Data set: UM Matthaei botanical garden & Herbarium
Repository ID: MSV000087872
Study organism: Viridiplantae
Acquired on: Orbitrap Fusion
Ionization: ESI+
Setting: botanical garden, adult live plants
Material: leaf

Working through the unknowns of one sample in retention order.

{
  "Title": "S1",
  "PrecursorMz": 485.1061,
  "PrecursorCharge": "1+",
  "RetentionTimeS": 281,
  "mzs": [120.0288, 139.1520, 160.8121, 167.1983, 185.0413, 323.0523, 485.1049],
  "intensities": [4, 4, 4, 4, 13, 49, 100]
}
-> Assigned ions: 323.0523 C16H12NaO6+, 185.0413 C6H10NaO5+. Tentatively Tectoridin, COc1c(OC2OC(CO)C(O)C(O)C2O)cc2occ(-c3ccc(O)cc3)c(=O)c2c1O or a related isomer (C22H22O11, [M+Na]+).
Structure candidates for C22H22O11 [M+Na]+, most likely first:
Tectoridin, COc1c(OC2OC(CO)C(O)C(O)C2O)cc2occ(-c3ccc(O)cc3)c(=O)c2c1O (0.49)
Cc1cc(O)c2c(c1OC1OC(CO)C(O)C(O)C1O)C(=O)c1c(cc(O)c(C)c1O)C2=O (0.04)
not listed (0.47)

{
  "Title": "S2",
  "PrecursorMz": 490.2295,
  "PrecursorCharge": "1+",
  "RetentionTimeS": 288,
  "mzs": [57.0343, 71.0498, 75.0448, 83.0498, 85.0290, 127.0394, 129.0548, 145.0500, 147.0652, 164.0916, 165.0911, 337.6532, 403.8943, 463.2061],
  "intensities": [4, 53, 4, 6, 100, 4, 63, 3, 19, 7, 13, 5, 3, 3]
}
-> Assigned ions: 165.0911 C10H13O2+, 164.0916 C6H14NO4+, 147.0652 C6H11O4+, 129.0548 C6H9O3+, 85.0290 C4H5O2+, 71.0498 C4H7O+. Tentatively Eugenol rutinoside, C=CCc1ccc(OC2OC(COC3OC(C)C(O)C(O)C3O)C(O)C(O)C2O)c(OC)c1 or a related isomer (C22H32O11, [M+NH4]+).
Structure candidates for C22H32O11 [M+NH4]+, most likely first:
Eugenol rutinoside, C=CCc1ccc(OC2OC(COC3OC(C)C(O)C(O)C3O)C(O)C(O)C2O)c(OC)c1 (0.35)
not listed (0.65)

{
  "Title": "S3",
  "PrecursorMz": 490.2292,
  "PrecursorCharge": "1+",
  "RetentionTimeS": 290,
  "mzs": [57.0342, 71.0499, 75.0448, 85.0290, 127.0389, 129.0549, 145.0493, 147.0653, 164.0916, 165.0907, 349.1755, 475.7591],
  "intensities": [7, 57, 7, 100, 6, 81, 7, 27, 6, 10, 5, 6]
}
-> Fragment formulas: 165.0907 C10H13O2+, 147.0653 C6H11O4+, 145.0493 C6H9O4+, 129.0549 C6H9O3+, 85.0290 C4H5O2+, 71.0499 C4H7O+. Tentatively Eugenol rutinoside, C=CCc1ccc(OC2OC(COC3OC(C)C(O)C(O)C3O)C(O)C(O)C2O)c(OC)c1 or a related isomer (C22H32O11, [M+NH4]+).
Structure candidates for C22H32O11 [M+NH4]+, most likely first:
Eugenol rutinoside, C=CCc1ccc(OC2OC(COC3OC(C)C(O)C(O)C3O)C(O)C(O)C2O)c(OC)c1 (0.35)
not listed (0.65)

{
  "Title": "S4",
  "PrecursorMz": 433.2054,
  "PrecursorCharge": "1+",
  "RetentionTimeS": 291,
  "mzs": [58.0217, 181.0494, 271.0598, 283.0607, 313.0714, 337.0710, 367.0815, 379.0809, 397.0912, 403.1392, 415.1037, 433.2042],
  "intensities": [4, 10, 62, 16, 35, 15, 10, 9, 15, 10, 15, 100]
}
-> Ion formula C18H34NaO10+; adduct and structure open. Another ion of the same compound would help confirm this. Much of the strong signal is not assigned to this ion.

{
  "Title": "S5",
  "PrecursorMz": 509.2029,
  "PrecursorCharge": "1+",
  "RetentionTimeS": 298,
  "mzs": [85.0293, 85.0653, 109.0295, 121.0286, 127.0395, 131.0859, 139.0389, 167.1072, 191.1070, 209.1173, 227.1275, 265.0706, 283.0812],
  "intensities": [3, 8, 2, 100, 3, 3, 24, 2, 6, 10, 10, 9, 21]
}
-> Fragment formulas: 283.0812 C13H15O7+, 139.0389 C7H7O3+, 121.0286 C7H5O2+. Likely formula C25H32O11 ([M+H]+, ion C25H33O11+). Likely class: Fatty Acyls.
Structure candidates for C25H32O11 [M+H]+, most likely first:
O=C(O)CC1CCC(=O)C1CC=CCCOC1OC(COC(=O)c2ccc(O)cc2)C(O)C(O)C1O (in silico) (0.17)
not listed (0.83)

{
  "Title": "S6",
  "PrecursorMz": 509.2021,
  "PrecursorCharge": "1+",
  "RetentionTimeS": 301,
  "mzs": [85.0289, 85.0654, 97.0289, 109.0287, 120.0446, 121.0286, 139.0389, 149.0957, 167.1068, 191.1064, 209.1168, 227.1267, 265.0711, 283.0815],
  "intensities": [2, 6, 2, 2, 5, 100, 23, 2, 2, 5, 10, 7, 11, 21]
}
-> Assigned ions: 283.0815 C13H15O7+, 265.0711 C13H13O6+, 139.0389 C7H7O3+, 121.0286 C7H5O2+. Likely formula C25H32O11 ([M+H]+, ion C25H33O11+). Likely class: Fatty Acyls.
Structure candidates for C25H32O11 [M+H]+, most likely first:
O=C(O)CC1CCC(=O)C1CC=CCCOC1OC(COC(=O)c2ccc(O)cc2)C(O)C(O)C1O (in silico) (0.17)
not listed (0.83)

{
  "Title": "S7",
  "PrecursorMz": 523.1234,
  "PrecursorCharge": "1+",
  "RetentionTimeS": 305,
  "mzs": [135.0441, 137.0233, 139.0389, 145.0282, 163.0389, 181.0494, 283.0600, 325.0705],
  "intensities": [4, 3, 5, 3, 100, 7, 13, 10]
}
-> Peaks explained: 283.0600 C16H11O5+, 163.0389 C9H7O3+. Likely formula C27H22O11 ([M+H]+, ion C27H23O11+).

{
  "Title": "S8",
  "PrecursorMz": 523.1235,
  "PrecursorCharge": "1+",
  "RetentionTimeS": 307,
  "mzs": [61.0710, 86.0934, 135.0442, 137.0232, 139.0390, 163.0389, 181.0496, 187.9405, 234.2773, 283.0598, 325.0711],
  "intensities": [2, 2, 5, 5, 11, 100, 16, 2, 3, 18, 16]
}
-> Likely formula C27H22O11 ([M+H]+, ion C27H23O11+).

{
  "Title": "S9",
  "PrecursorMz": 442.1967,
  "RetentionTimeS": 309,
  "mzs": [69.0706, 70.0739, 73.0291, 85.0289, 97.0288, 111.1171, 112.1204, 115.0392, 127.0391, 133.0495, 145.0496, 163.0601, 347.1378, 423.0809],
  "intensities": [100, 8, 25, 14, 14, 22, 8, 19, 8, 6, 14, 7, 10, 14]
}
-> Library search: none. No confident formula. Fragments with one fitting formula: 145.0496 C6H9O4+, 115.0392 C5H7O3+, 111.1171 C8H15+, 97.0288 C5H5O2+, 85.0289 C4H5O2+.

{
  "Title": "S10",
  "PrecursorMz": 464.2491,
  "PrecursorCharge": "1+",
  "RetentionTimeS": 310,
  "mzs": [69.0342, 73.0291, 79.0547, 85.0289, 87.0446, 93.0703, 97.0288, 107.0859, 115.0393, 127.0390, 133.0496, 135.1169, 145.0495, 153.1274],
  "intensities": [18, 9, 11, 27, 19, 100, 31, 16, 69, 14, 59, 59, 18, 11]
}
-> Fragments: 115.0393 C5H7O3+, 93.0703 C7H9+. Tentatively CC1(C)C2C=C(COC3OC(COC4OCC(O)(CO)C4O)C(O)C(O)C3O)CC1C2 or a related isomer (C21H34O10, [M+NH4]+). Likely class: Prenol lipids.
Structure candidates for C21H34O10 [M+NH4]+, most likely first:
CC1(C)C2CC=C(COC3OC(COC4OCC(O)(CO)C4O)C(O)C(O)C3O)C1C2 (0.07)
CC1(C)C2CC=C(COC3OC(COC4OC(CO)C(O)C4O)C(O)C(O)C3O)C1C2 (0.06)
CC1(C)C2C=C(COC3OC(COC4OCC(O)(CO)C4O)C(O)C(O)C3O)CC1C2 (0.06)
CC1(C)C2CC=C(COC3OC(COC4OCC(O)C(O)C4O)C(O)C(O)C3O)C1C2 (0.05)
not listed (0.76)

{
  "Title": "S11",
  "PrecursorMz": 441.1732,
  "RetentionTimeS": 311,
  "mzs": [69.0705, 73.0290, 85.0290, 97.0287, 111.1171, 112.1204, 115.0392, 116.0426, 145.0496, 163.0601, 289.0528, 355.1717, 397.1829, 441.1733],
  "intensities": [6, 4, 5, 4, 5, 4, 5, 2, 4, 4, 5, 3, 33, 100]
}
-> Likely formula C19H30O10 ([M+Na]+, ion C19H30NaO10+). A better scan would help confirm this.
Structure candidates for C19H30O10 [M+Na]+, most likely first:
CC(C)C1=CC(OC2OC(COC(=O)CC(=O)O)C(O)C(O)C2O)C(C)(O)CC1 (0.15)
C=CC(C)(O)CCC=C(C)COC1OC(COC(=O)CC(=O)O)C(O)C(O)C1O (in silico) (0.04)
not listed (0.81)

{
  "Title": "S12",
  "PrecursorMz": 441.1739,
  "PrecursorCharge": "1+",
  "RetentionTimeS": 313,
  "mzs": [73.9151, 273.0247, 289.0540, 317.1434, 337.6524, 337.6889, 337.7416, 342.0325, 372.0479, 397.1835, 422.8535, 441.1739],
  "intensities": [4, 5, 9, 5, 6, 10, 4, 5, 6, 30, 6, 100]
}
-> Assigned ions: 397.1835 C18H30NaO8+, 289.0540 C9H14NaO9+, 273.0247 C10H9O9+. Best ion formula, uncertain: C19H30NaO10+.

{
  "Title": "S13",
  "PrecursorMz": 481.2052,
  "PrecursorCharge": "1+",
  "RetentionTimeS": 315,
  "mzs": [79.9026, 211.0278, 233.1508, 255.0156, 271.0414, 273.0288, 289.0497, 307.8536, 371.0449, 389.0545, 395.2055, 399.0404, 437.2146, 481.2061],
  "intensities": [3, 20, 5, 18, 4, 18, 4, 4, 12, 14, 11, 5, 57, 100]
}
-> Ion formula C22H34NaO10+; adduct and structure open. A better scan would help confirm this.

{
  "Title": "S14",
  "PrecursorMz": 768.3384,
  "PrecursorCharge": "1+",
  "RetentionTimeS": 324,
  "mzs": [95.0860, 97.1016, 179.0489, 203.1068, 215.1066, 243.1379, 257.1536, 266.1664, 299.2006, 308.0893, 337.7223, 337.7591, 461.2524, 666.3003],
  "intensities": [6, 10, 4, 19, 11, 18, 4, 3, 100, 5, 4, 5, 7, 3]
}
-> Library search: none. No confident formula. Fragments with one fitting formula: 97.1016 C7H13+, 95.0860 C7H11+.

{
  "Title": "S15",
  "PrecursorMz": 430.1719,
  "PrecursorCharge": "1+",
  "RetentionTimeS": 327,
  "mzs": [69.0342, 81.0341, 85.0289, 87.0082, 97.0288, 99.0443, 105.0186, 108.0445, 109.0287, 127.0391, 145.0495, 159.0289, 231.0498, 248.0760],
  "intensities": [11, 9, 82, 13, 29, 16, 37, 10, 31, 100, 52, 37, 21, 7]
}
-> Peaks explained: 159.0289 C6H7O5+, 145.0495 C6H9O4+, 127.0391 C6H7O3+, 109.0287 C6H5O2+, 105.0186 C3H5O4+, 85.0289 C4H5O2+. Tentatively C=CCc1ccc(OC2OC(COC(=O)CC(=O)O)C(O)C(O)C2O)c(OC)c1 or a related isomer (C19H24O10, [M+NH4]+).
Structure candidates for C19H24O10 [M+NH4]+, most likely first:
C=CCc1ccc(OC2OC(COC(=O)CC(=O)O)C(O)C(O)C2O)c(OC)c1 (0.26)
not listed (0.74)

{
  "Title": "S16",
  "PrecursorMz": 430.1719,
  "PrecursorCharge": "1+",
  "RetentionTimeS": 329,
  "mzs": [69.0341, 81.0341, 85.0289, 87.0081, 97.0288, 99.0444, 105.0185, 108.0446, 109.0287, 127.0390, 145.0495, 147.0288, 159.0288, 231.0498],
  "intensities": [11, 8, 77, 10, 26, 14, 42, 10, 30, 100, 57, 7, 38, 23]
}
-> Assigned ions: 145.0495 C6H9O4+, 127.0390 C6H7O3+, 85.0289 C4H5O2+. Tentatively C=CCc1ccc(OC2OC(COC(=O)CC(=O)O)C(O)C(O)C2O)c(OC)c1 or a related isomer (C19H24O10, [M+NH4]+).
Structure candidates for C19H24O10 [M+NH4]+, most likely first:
C=CCc1ccc(OC2OC(COC(=O)CC(=O)O)C(O)C(O)C2O)c(OC)c1 (0.26)
not listed (0.74)

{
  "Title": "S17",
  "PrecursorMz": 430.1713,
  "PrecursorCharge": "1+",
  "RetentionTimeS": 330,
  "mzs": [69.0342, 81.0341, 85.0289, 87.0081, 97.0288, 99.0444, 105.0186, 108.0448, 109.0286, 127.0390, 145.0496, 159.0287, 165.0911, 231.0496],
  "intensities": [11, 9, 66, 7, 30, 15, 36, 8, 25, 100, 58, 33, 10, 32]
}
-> Fragments: 127.0390 C6H7O3+, 85.0289 C4H5O2+. Tentatively C=CCc1ccc(OC2OC(COC(=O)CC(=O)O)C(O)C(O)C2O)c(OC)c1 or a related isomer (C19H24O10, [M+NH4]+).
Structure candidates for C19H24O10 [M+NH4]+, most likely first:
C=CCc1ccc(OC2OC(COC(=O)CC(=O)O)C(O)C(O)C2O)c(OC)c1 (0.26)
not listed (0.74)

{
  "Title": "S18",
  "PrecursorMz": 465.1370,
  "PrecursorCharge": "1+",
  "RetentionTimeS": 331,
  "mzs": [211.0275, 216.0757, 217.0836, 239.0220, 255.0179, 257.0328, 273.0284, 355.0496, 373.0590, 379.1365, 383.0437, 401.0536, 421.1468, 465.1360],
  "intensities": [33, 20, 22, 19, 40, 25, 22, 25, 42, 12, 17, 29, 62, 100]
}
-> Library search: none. No confident formula. Losses from the precursor: CO2 to 421.1468, C3H2O3 to 379.1365.

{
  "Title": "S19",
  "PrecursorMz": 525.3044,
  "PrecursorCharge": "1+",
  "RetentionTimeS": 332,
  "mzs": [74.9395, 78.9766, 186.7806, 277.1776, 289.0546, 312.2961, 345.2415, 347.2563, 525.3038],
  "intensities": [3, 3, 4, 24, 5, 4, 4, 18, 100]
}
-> Fragment formulas: 347.2563 C20H36NaO3+, 277.1776 C15H26NaO3+. Likely formula C26H46O9 ([M+Na]+, ion C26H46NaO9+). Likely class: Prenol lipids.
Structure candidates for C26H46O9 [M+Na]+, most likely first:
C=CC(C)(CC(O)C=C(C)CCC=C(C)CCC(O)C(C)(C)O)OC1OC(CO)C(O)C(O)C1O (in silico) (0.12)
not listed (0.88)

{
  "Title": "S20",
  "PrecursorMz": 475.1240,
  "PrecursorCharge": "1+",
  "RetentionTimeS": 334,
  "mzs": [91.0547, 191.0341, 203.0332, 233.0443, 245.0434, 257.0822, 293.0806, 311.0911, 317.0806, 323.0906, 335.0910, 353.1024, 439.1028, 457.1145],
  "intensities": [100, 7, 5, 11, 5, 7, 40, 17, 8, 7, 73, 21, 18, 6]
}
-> Assigned ions: 353.1024 C20H17O6+, 335.0910 C20H15O5+, 293.0806 C18H13O4+, 91.0547 C7H7+. Best ion formula, uncertain: C23H23O11+.

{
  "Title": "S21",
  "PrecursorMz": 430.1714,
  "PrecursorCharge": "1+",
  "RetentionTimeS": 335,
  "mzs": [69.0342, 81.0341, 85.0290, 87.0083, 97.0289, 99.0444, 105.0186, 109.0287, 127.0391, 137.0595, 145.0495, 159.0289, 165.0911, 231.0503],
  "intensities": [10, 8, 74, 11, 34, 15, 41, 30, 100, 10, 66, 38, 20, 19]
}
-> Peaks explained: 145.0495 C6H9O4+, 127.0391 C6H7O3+, 105.0186 C3H5O4+, 85.0290 C4H5O2+. Tentatively C=CCc1ccc(OC2OC(COC(=O)CC(=O)O)C(O)C(O)C2O)c(OC)c1 or a related isomer (C19H24O10, [M+NH4]+).
Structure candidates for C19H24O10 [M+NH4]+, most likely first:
C=CCc1ccc(OC2OC(COC(=O)CC(=O)O)C(O)C(O)C2O)c(OC)c1 (0.26)
not listed (0.74)

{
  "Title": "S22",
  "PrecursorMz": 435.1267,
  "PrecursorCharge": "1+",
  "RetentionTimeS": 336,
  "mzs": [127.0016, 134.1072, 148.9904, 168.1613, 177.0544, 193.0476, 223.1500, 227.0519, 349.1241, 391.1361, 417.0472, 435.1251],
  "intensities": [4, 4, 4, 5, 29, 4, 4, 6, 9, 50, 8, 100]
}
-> Peaks explained: 391.1361 C18H24NaO8+, 227.0519 C8H12NaO6+, 193.0476 C8H10NaO4+, 177.0544 C10H9O3+. Best ion formula, uncertain: C19H24NaO10+.
Structure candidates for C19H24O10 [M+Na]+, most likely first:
C=CCc1ccc(OC2OC(COC(=O)CC(=O)O)C(O)C(O)C2O)c(OC)c1 (0.17)
not listed (0.83)

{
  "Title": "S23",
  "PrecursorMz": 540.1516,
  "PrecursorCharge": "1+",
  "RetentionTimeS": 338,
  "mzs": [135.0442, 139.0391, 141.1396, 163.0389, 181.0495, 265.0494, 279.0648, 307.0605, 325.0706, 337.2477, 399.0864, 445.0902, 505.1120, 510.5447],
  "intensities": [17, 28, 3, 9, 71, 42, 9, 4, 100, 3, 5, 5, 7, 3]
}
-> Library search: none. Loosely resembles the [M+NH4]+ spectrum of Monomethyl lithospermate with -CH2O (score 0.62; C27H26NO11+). Candidate ion formulas, none certain: C27H26NO11+, score 0.34. Fragments with one fitting formula: 139.0391 C7H7O3+.

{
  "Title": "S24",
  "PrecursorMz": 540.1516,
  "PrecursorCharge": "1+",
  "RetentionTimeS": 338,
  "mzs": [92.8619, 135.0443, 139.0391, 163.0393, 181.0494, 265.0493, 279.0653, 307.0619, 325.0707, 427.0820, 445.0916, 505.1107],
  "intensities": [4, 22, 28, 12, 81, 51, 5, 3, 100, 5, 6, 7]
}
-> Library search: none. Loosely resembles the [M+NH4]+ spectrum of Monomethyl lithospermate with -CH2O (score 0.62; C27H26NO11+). Candidate ion formulas, none certain: C27H26NO11+, score 0.35. Fragments with one fitting formula: 139.0391 C7H7O3+.

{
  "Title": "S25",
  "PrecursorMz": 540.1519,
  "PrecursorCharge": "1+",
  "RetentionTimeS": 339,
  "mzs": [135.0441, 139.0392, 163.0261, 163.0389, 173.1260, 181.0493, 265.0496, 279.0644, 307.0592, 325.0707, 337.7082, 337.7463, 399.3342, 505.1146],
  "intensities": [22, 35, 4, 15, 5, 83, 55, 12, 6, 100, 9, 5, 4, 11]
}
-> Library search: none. No confident formula. Losses from the precursor: H2O + NH3 to 505.1146. Fragments with one fitting formula: 139.0392 C7H7O3+.

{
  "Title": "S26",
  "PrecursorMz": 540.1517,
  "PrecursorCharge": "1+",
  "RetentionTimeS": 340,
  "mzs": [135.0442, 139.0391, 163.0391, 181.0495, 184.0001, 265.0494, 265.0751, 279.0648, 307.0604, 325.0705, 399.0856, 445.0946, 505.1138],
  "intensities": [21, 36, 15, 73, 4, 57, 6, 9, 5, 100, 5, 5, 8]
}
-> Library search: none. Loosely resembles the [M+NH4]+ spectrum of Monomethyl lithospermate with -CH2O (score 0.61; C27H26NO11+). Candidate ion formulas, none certain: C27H26NO11+, score 0.27. Fragments with one fitting formula: 139.0391 C7H7O3+.

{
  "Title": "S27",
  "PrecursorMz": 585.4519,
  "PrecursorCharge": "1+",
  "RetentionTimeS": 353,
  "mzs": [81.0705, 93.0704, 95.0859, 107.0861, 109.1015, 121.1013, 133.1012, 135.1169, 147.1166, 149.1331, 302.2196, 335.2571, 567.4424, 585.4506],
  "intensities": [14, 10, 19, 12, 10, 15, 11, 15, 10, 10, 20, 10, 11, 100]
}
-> Fragments: 135.1169 C10H15+, 121.1013 C9H13+, 95.0859 C7H11+. Best ion formula, uncertain: C37H61O5+.

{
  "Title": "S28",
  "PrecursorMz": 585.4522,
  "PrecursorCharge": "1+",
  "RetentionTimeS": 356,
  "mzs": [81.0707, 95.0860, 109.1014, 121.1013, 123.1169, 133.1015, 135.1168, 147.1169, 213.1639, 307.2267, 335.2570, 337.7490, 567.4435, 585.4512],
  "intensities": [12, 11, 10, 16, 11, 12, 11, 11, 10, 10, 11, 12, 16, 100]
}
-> Peaks explained: 121.1013 C9H13+, 81.0707 C6H9+. Best ion formula, uncertain: C37H61O5+.

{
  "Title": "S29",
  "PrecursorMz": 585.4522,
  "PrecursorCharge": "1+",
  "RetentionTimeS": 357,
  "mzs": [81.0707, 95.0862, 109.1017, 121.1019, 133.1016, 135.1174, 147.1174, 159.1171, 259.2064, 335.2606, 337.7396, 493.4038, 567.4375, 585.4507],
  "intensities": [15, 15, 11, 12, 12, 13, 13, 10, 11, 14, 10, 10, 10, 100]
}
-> Fragments: 147.1174 C11H15+, 135.1174 C10H15+, 133.1016 C10H13+, 121.1019 C9H13+, 95.0862 C7H11+, 81.0707 C6H9+. Best ion formula, uncertain: C37H61O5+.
